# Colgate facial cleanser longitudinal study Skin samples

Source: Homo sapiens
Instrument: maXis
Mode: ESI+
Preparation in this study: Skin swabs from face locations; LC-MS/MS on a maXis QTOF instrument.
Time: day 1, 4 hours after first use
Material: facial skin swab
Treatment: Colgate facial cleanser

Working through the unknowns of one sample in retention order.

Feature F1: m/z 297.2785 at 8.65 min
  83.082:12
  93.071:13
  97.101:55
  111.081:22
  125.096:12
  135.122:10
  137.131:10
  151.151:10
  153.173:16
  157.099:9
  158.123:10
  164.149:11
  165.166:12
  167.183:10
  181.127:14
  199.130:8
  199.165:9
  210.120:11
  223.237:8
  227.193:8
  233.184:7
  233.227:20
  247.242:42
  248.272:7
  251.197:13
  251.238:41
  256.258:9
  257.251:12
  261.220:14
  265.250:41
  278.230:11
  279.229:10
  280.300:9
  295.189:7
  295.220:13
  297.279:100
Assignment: Best ion formula, uncertain: C19H37O2+.

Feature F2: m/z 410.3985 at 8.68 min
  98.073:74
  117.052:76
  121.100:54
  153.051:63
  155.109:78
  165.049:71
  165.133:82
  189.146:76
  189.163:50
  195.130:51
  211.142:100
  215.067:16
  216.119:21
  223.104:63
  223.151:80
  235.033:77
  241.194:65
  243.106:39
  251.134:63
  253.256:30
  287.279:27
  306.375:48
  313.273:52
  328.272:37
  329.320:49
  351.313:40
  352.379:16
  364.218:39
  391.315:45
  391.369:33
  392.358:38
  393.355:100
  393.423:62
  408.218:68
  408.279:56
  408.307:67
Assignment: Best ion formula, uncertain: C26H52NO2+.

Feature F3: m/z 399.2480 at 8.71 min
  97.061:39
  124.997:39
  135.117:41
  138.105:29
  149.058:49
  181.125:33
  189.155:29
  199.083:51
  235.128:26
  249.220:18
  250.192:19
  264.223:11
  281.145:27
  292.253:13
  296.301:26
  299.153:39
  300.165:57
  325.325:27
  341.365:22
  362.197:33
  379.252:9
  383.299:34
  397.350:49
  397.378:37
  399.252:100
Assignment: Best ion formula, uncertain: C18H40O7P+. A better scan would help confirm this. Some main peaks are unassigned, so the spectrum may be mixed.

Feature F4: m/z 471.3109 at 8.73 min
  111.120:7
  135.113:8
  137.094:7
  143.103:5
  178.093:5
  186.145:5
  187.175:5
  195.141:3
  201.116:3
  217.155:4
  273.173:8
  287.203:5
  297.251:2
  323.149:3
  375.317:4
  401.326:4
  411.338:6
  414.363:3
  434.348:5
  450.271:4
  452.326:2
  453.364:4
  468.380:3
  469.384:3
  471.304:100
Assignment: Best ion formula, uncertain: C27H44NaO5+. Another ion of the same compound would help confirm this.

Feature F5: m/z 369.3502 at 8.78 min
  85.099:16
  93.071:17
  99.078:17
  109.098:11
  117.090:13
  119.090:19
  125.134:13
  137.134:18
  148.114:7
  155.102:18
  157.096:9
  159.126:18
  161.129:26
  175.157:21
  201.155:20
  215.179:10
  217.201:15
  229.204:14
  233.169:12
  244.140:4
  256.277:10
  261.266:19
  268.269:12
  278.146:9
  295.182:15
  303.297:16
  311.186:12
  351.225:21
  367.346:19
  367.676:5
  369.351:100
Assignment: Best ion formula, uncertain: C27H45+. A better scan would help confirm this. Some main peaks are unassigned, so the spectrum may be mixed.

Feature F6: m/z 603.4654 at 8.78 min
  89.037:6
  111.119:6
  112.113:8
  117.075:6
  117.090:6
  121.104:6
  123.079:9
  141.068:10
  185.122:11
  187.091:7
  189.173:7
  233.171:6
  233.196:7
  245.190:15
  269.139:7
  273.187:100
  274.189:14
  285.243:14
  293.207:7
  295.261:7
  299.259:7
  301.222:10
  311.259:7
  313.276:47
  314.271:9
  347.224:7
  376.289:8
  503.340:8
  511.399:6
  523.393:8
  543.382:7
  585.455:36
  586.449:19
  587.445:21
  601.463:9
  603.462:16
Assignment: Best ion formula, uncertain: C37H63O6+. A better scan would help confirm this.

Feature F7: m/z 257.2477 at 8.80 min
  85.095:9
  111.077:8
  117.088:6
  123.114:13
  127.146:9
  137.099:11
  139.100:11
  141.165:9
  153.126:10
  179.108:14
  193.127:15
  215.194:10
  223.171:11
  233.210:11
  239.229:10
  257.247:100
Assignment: Ion formula C16H33O2+; adduct and structure open. A better scan would help confirm this.

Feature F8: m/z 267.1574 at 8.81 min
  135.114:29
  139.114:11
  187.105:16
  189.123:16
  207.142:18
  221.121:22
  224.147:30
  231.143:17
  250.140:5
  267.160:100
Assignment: Best ion formula, uncertain: C15H23O4+. A better scan would help confirm this.

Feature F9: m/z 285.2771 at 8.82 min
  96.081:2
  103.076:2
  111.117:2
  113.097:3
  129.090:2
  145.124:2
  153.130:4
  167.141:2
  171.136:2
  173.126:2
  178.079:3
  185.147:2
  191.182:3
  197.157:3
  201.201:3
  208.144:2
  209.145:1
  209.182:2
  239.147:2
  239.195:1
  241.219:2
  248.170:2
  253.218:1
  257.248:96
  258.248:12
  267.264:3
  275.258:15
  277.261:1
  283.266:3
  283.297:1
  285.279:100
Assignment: [M+H]+ of C18H36O2; a weak lead is ethyl hexadecanoate, CCCCCCCCCCCCCCCC(=O)OCC or something close to it. Likely class: Fatty Acyls. A better scan would help confirm this.
Annotated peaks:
257.248 C16H33O2+
285.279 C18H37O2+ (precursor)
Ranked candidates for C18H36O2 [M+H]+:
52% ethyl hexadecanoate, CCCCCCCCCCCCCCCC(=O)OCC
48% none of these

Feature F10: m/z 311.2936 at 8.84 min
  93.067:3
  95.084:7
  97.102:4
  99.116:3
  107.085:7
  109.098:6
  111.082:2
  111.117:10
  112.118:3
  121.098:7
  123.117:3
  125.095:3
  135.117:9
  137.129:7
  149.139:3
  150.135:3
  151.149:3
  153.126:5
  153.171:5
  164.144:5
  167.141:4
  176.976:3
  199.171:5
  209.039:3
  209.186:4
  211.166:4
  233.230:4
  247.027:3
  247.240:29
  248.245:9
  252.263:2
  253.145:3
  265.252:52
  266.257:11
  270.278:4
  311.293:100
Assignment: Ion C20H39O2+, likely [M+H]+ of C20H38O2; structure open. Likely class: Fatty Acyls.
Annotated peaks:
95.084 C7H11+
99.116 C7H15+
107.085 C8H11+
111.117 C8H15+
123.117 C9H15+
125.095 C8H13O+
135.117 C10H15+
153.126 C10H17O+
167.141 C11H19O+
247.240 C18H31+
265.252 C18H33O+
311.293 C20H39O2+ (precursor)

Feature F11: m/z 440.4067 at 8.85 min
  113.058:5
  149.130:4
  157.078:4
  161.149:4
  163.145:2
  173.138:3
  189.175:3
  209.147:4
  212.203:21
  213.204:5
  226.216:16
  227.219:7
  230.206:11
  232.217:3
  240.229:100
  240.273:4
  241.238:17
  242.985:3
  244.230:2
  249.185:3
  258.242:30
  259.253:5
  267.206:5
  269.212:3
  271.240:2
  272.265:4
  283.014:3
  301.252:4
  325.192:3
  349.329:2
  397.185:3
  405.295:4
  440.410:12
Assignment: Ion C27H54NO3+, likely [M+H]+ of C27H53NO3; structure open. Likely class: Fatty Acyls. A better scan would help confirm this.
Annotated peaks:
226.216 C14H28NO+
240.229 C15H30NO+
258.242 C15H32NO2+
440.410 C27H54NO3+ (precursor)
Ranked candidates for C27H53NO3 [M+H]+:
6% CCCCCCCCCCCCC(=O)NCCCCCCCCCCCCCC(=O)O (in silico)
4% CCCCCCCCCCCCC(=O)OCCNC(=O)CCCCCCCCCCC (in silico)
90% none of these

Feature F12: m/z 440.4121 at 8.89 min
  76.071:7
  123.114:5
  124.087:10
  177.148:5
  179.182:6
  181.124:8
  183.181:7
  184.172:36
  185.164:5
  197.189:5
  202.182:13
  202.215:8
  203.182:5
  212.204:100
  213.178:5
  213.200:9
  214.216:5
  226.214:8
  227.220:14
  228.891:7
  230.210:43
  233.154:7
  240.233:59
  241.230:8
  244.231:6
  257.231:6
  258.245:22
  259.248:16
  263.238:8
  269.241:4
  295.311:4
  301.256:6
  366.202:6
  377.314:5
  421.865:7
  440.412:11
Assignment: Best ion formula, uncertain: C27H54NO3+. A better scan would help confirm this.

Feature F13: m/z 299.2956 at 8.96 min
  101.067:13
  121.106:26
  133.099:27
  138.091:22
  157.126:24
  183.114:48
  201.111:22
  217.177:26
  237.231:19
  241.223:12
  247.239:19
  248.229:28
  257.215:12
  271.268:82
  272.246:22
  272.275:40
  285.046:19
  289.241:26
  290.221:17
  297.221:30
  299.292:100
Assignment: Ion formula C19H39O2+; adduct and structure open. A better scan would help confirm this. Some main peaks are unassigned, so the spectrum may be mixed.

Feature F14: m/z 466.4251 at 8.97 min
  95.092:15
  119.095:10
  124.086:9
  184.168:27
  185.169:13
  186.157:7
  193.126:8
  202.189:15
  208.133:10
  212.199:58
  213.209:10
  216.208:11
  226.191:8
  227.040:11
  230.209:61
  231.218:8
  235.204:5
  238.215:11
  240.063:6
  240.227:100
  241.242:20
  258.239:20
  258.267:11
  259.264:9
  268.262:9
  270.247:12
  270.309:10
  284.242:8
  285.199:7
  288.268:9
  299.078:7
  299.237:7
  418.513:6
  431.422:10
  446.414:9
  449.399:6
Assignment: Best ion formula, uncertain: C29H56NO3+. A better scan would help confirm this.

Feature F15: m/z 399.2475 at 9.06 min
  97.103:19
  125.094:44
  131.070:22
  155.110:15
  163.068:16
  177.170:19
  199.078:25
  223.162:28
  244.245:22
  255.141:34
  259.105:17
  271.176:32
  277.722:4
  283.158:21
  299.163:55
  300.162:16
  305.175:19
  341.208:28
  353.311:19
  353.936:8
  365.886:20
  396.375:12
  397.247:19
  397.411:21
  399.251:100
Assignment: Best ion formula, uncertain: C18H40O7P+. A better scan would help confirm this.
